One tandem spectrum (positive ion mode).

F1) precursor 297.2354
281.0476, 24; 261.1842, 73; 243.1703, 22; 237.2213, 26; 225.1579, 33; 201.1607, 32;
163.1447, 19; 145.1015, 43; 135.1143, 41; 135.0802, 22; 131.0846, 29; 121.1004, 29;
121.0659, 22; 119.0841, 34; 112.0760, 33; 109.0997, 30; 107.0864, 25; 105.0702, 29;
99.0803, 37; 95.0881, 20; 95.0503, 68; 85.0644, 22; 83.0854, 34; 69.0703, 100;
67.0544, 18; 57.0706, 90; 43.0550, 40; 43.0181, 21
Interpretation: Small ions: 85.0644 C5H9O+, 83.0854 C6H11+, 67.0544 C5H7+, 43.0181 C2H3O+.

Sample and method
Source: Homo sapiens
Mass spectrometer: 6545 Q-TOF LC/MS
Data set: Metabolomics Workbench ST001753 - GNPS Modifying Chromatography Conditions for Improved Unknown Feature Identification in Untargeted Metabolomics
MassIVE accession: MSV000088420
